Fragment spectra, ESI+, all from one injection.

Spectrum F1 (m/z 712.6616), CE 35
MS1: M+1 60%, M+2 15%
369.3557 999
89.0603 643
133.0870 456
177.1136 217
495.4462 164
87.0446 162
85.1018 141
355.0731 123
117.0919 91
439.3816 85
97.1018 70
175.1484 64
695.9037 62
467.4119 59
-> Low-mass fragments fit 97.1018 C7H13+, 89.0603 C4H9O2+, 87.0446 C4H7O2+, 85.1018 C6H13+. Often a marker: 89.0603 (polyethylene glycol unit); isomers are possible. RT 10.9 min.

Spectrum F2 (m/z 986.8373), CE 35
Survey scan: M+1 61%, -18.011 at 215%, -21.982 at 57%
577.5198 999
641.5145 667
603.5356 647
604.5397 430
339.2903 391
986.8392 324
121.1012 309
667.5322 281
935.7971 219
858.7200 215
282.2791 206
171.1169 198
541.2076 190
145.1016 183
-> Low-mass fragments fit 171.1169 C13H15+, 145.1016 C11H13+, 121.1012 C9H13+. RT 10.8 min.

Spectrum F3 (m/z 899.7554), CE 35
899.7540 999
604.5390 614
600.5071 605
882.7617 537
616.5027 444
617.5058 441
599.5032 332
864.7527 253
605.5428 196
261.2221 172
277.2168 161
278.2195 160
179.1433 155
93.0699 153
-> Low-mass fragments fit 93.0699 C7H9+. RT 10.7 min.

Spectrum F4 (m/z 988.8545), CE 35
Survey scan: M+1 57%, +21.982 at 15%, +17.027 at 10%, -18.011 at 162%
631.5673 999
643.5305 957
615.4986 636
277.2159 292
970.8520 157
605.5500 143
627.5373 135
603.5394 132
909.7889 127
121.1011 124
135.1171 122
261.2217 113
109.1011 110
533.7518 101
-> Ion formula probably C61H114NO8+. RT 10.9 min.
Assigned peaks: 909.7889 C59H105O6+ (loss of C2H9NO2); 643.5305 C41H71O5+; 631.5673 C41H75O4+; 627.5373 C41H71O4+; 615.4986 C39H67O5+; 605.5500 C39H73O4+; 277.2159 C18H29O2+; 261.2217 C18H29O+; 135.1171 C10H15+; 121.1011 C9H13+; 109.1011 C8H13+

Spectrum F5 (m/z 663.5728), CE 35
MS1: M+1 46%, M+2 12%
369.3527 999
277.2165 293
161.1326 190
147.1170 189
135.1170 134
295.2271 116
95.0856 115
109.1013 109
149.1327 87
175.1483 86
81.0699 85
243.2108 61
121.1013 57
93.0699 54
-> Likely formula C45H74O3 ([M+H]+, ion C45H75O3+). Class: Steroids and steroid derivatives. RT 10.7 min.
Assigned peaks: 369.3527 C27H45+; 295.2271 C18H31O3+; 277.2165 C18H29O2+; 243.2108 C18H27+; 175.1483 C13H19+; 161.1326 C12H17+; 149.1327 C11H17+; 147.1170 C11H15+; 135.1170 C10H15+; 121.1013 C9H13+; 109.1013 C8H13+; 95.0856 C7H11+; 93.0699 C7H9+; 81.0699 C6H9+
Possible structures for C45H74O3 [M+H]+ (probability): CCCCCCCc1ccc(CCCCCCC(=O)OC2CCC3(C)C(=CCC4C3CCC3(C)C(C(C)CCCC(C)C)CCC43)C2)o1 0.10; CCCCCc1ccc(CCCCCCCCC(=O)OC2CCC3(C)C(=CCC4C3CCC3(C)C(C(C)CCCC(C)C)CCC43)C2)o1 0.05; CCCCCc1oc(CCCCCCC(=O)OC2CCC3(C)C(=CCC4C3CCC3(C)C(C(C)CCCC(C)C)CCC43)C2)c(C)c1C 0.04; not listed 0.81

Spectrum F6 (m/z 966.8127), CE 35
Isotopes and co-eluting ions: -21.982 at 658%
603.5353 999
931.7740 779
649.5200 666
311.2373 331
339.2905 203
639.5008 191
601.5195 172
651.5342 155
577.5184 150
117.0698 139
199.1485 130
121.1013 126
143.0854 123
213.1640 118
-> Ion formula probably C59H109NNaO7+. Another ion of the same compound would help confirm this. RT 10.7 min.
Assigned peaks: 651.5342 C41H72NaO4+; 603.5353 C39H71O4+; 601.5195 C39H69O4+; 339.2905 C21H39O3+; 311.2373 C22H31O+; 213.1640 C16H21+; 199.1485 C15H19+; 143.0854 C11H11+; 121.1013 C9H13+; 117.0698 C9H9+

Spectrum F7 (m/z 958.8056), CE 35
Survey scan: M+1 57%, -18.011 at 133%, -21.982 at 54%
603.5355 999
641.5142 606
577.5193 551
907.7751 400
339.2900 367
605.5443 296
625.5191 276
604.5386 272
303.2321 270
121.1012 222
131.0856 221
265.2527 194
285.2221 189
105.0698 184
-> Ion formula probably C59H108NO8+. RT 10.7 min.
Assigned peaks: 641.5142 C41H69O5+; 625.5191 C41H69O4+; 603.5355 C39H71O4+; 577.5193 C37H69O4+; 339.2900 C21H39O3+; 303.2321 C20H31O2+; 285.2221 C20H29O+; 265.2527 C18H33O+; 131.0856 C10H11+; 121.1012 C9H13+; 105.0698 C8H9+

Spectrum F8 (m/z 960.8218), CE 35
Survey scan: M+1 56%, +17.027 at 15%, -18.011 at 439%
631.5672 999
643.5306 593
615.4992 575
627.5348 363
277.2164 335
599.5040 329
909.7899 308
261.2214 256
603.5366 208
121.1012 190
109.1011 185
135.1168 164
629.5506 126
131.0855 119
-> Ion formula probably C59H110NO8+. RT 10.8 min.
Assigned peaks: 643.5306 C41H71O5+; 631.5672 C41H75O4+; 629.5506 C41H73O4+; 627.5348 C41H71O4+; 615.4992 C39H67O5+; 603.5366 C39H71O4+; 599.5040 C39H67O4+; 277.2164 C18H29O2+; 261.2214 C18H29O+; 135.1168 C10H15+; 131.0855 C10H11+; 121.1012 C9H13+; 109.1011 C8H13+

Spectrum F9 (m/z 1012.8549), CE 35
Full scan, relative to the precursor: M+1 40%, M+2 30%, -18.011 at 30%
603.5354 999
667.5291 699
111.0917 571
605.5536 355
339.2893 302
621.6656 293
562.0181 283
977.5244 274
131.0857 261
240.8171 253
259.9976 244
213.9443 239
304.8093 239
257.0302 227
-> Low-mass fragments fit 131.0857 C10H11+, 111.0917 C6H11N2+. RT 10.8 min.

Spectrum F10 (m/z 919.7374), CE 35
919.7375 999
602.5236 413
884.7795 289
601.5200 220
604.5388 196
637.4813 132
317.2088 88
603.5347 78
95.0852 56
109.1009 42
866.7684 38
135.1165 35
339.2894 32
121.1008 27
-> Ion formula probably C57H100NaO7+. The spectrum may be mixed. RT 10.8 min.
Assigned peaks: 919.7375 C57H100NaO7+ (precursor); 601.5200 C39H69O4+; 339.2894 C21H39O3+; 317.2088 C18H30NaO3+; 135.1165 C10H15+; 121.1008 C9H13+; 109.1009 C8H13+; 95.0852 C7H11+

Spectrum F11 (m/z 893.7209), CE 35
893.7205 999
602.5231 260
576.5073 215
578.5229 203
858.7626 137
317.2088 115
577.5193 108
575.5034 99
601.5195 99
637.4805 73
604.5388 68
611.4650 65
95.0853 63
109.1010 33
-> Ion formula probably C55H98NaO7+. The spectrum may be mixed. RT 10.8 min.
Assigned peaks: 893.7205 C55H98NaO7+ (precursor); 637.4805 C39H66NaO5+; 601.5195 C39H69O4+; 577.5193 C37H69O4+; 317.2088 C18H30NaO3+; 109.1010 C8H13+; 95.0853 C7H11+

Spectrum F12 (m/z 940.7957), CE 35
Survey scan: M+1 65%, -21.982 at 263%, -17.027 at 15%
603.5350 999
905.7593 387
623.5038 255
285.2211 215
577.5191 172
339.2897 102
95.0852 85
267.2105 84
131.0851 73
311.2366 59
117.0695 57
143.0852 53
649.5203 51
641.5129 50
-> Ion formula probably C59H106NO7+. RT 10.7 min.
Assigned peaks: 905.7593 C59H101O6+ (loss of H2O + NH3); 641.5129 C41H69O5+; 623.5038 C41H67O4+; 603.5350 C39H71O4+; 577.5191 C37H69O4+; 339.2897 C21H39O3+; 311.2366 C22H31O+; 285.2211 C20H29O+; 267.2105 C20H27+; 143.0852 C11H11+; 131.0851 C10H11+; 117.0695 C9H9+; 95.0852 C7H11+

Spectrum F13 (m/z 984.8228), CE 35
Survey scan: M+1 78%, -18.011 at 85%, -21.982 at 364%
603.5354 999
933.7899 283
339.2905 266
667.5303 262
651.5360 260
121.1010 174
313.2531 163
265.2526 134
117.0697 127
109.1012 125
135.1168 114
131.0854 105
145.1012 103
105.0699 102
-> Ion formula probably C59H111NNaO8+. Another ion of the same compound would help confirm this. RT 10.8 min.
Assigned peaks: 603.5354 C39H71O4+; 339.2905 C21H39O3+; 313.2531 C22H33O+; 265.2526 C18H33O+; 145.1012 C11H13+; 135.1168 C10H15+; 131.0854 C10H11+; 121.1010 C9H13+; 117.0697 C9H9+; 109.1012 C8H13+; 105.0699 C8H9+

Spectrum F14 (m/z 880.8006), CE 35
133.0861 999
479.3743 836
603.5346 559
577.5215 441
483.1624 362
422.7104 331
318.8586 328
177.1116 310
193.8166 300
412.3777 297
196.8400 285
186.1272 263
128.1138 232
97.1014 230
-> Low-mass fragments fit 97.1014 C7H13+. RT 10.9 min.

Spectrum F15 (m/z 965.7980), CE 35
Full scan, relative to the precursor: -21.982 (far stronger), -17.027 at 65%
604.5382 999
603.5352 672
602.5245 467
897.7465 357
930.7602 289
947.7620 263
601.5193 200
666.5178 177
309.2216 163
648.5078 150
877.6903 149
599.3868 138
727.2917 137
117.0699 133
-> Precursor loses H2O + NH3 to 930.7602. Low-mass fragments fit 117.0699 C9H9+. RT 10.7 min.

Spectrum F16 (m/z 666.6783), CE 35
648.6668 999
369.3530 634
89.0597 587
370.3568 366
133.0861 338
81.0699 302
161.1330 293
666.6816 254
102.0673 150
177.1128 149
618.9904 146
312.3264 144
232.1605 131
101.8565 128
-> Likely formula C43H87NO3 ([M+H]+, ion C43H88NO3+). Class: Sphingolipids. The spectrum may be mixed. RT 10.9 min.
Assigned peaks: 666.6816 C43H88NO3+ (precursor); 648.6668 C43H86NO2+ (loss of H2O); 312.3264 C20H42NO+; 161.1330 C12H17+; 81.0699 C6H9+

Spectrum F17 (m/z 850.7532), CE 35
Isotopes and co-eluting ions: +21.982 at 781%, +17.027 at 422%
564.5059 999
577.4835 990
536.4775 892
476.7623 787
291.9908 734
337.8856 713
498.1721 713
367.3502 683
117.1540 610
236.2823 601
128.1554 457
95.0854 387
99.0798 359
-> Ion formula probably C52H100NO7+. A better scan would help confirm this. Much of the strong signal is not assigned to this ion. RT 10.8 min.

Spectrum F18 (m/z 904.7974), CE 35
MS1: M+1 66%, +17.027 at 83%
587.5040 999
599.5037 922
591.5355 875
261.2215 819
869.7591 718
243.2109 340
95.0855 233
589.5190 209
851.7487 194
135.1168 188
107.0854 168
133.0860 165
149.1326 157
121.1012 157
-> Ion formula probably C56H106NO7+. RT 10.7 min.
Assigned peaks: 869.7591 C56H101O6+ (loss of H2O + NH3); 851.7487 C56H99O5+ (loss of 2 H2O + NH3); 591.5355 C38H71O4+; 589.5190 C38H69O4+; 587.5040 C38H67O4+; 261.2215 C18H29O+; 243.2109 C18H27+; 149.1326 C11H17+; 135.1168 C10H15+; 121.1012 C9H13+; 107.0854 C8H11+; 95.0855 C7H11+

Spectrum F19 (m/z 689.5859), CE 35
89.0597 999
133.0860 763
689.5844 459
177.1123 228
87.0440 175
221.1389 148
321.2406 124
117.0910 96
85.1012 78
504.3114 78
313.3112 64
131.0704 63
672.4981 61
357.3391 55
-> Low-mass fragments fit 131.0704 C6H11O3+, 117.0910 C6H13O2+, 89.0597 C4H9O2+, 87.0440 C4H7O2+, 85.1012 C6H13+. Often a marker: 89.0597 (polyethylene glycol unit); isomers are possible. The spectrum may be mixed. RT 10.8 min.

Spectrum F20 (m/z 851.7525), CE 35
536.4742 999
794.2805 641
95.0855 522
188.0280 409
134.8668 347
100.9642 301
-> Ion formula probably C52H100NO7+. What was isolated is the M+1 isotope of that ion. RT 10.8 min.

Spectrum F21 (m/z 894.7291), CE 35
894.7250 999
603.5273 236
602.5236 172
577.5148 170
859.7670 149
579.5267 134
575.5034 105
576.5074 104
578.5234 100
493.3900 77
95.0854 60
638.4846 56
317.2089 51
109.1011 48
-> Low-mass fragments fit 109.1011 C8H13+, 95.0854 C7H11+. The spectrum may be mixed. RT 10.8 min.

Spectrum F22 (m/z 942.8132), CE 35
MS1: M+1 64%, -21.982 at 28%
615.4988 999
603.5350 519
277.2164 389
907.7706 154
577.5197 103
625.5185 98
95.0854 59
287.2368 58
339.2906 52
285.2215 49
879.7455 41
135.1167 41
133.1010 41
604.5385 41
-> Ion formula probably C59H108NO7+. RT 10.8 min.
Assigned peaks: 879.7455 C57H99O6+ (loss of C2H9NO); 625.5185 C41H69O4+; 615.4988 C39H67O5+; 603.5350 C39H71O4+; 577.5197 C37H69O4+; 339.2906 C21H39O3+; 287.2368 C20H31O+; 285.2215 C20H29O+; 277.2164 C18H29O2+; 135.1167 C10H15+; 95.0854 C7H11+

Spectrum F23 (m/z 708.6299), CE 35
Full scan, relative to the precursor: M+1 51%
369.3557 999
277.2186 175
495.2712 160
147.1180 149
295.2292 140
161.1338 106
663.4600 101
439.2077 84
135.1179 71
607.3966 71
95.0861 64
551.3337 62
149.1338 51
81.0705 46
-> Likely formula C47H78O3 ([M+NH4]+, ion C47H82NO3+). Much of the strong signal is not assigned to this ion. RT 10.7 min.

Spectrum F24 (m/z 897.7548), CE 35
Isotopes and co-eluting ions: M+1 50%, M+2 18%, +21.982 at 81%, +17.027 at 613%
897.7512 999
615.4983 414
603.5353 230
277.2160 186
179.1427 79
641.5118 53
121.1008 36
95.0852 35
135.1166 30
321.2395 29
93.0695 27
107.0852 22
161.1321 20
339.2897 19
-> Ion formula probably C57H101O7+. RT 10.7 min.
Assigned peaks: 897.7512 C57H101O7+ (precursor); 641.5118 C41H69O5+; 615.4983 C39H67O5+; 603.5353 C39H71O4+; 339.2897 C21H39O3+; 277.2160 C18H29O2+; 179.1427 C12H19O+; 161.1321 C12H17+; 135.1166 C10H15+; 121.1008 C9H13+; 107.0852 C8H11+; 95.0852 C7H11+; 93.0695 C7H9+

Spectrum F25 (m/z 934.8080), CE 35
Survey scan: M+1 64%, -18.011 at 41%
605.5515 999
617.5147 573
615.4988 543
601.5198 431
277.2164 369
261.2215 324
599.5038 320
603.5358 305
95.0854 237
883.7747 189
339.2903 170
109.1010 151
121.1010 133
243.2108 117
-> Ion formula probably C57H108NO8+. RT 10.9 min.
Assigned peaks: 617.5147 C39H69O5+; 605.5515 C39H73O4+; 603.5358 C39H71O4+; 601.5198 C39H69O4+; 339.2903 C21H39O3+; 277.2164 C18H29O2+; 261.2215 C18H29O+; 243.2108 C18H27+; 121.1010 C9H13+; 109.1010 C8H13+; 95.0854 C7H11+

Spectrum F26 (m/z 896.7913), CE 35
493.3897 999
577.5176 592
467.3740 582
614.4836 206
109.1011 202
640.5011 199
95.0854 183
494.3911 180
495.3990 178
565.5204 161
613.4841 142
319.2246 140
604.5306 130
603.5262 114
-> Low-mass fragments fit 109.1011 C8H13+, 95.0854 C7H11+. RT 10.9 min.

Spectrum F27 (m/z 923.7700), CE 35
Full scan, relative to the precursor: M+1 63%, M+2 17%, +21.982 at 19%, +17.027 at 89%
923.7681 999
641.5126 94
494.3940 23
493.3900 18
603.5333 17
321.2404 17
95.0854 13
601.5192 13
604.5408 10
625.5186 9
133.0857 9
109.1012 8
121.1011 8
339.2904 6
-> Ion formula probably C57H104NaO7+. RT 10.9 min.
Assigned peaks: 923.7681 C57H104NaO7+ (precursor); 493.3900 C30H53O5+; 339.2904 C21H39O3+; 321.2404 C18H34NaO3+; 121.1011 C9H13+; 109.1012 C8H13+; 95.0854 C7H11+

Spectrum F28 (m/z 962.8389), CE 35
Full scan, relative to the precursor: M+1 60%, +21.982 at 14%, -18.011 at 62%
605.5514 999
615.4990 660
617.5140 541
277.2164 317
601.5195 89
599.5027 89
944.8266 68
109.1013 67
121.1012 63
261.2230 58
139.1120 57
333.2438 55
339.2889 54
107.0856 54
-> Ion formula probably C59H112NO8+. RT 10.9 min.
Assigned peaks: 944.8266 C59H110NO7+ (loss of H2O); 617.5140 C39H69O5+; 605.5514 C39H73O4+; 601.5195 C39H69O4+; 339.2889 C21H39O3+; 333.2438 C21H33O3+; 277.2164 C18H29O2+; 139.1120 C9H15O+; 121.1012 C9H13+; 109.1013 C8H13+; 107.0856 C8H11+

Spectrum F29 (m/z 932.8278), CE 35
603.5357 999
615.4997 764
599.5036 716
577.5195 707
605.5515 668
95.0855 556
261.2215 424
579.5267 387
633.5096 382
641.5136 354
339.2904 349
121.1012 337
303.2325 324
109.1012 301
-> Low-mass fragments fit 121.1012 C9H13+, 109.1012 C8H13+, 95.0855 C7H11+. The spectrum may be mixed. RT 10.7 min.

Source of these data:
Sample origin: Homo sapiens
Acquired on: Obitrap ID-X Tribrid
Study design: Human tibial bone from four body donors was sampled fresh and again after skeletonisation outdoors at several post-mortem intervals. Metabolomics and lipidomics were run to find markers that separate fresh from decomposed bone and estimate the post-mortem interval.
Sample: method: reversed-phase C18, positive ESI, lipidomics; decomposition stage: Fresh; material: tibial bone; clinical group: deceased body donor; time: 2-10 days (fresh, pre-placement)
Study: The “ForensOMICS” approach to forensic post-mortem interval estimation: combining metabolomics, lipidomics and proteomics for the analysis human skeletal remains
